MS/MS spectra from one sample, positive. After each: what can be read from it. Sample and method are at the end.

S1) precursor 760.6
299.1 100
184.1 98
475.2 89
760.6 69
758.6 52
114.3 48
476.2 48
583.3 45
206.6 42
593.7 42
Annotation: Tentative composition C42H81NO8P+. The selected precursor is its M+2 isotope peak. It comes off at 25.8 min.

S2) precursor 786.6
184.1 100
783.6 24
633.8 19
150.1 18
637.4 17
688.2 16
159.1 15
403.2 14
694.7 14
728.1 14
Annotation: Tentative composition C44H85NO8P+. A better scan would help confirm this. It comes off at 26.8 min.

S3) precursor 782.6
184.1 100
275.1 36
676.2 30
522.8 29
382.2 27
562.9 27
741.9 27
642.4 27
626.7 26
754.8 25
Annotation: Tentative composition C44H81NO8P+. A better scan would help confirm this. It comes off at 26.9 min.

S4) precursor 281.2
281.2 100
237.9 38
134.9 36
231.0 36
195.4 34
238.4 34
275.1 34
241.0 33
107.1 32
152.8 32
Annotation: Tentative composition C11H25N2O6+. The call may need more than this one scan. It comes off at 27.2 min.

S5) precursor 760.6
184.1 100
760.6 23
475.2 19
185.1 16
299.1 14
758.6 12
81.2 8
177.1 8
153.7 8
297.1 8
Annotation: A weak lead: PC 34:1, C42H82NO8P, [M+H]+. A better scan would help confirm this. It comes off at 27.3 min.

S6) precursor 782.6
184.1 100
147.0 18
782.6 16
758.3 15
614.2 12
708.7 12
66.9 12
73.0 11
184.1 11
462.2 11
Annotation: A weak lead: PC 36:4, C44H80NO8P, [M+H]+. A better scan would help confirm this. It comes off at 28.7 min.

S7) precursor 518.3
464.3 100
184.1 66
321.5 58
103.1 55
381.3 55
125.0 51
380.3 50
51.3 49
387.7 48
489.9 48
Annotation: Tentative composition C24H50NNaO7P+. This ion alone may not settle the call. It comes off at 33.0 min.

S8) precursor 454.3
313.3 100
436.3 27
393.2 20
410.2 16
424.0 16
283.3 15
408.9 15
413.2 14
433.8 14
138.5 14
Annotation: Tentative composition C21H45NO7P+. A better scan would help confirm this. It comes off at 33.0 min.

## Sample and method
Organism or sample type: Mus musculus
MS platform: maXis
Material: intestine
Study: Autism MIA mouse model 20140808
MassIVE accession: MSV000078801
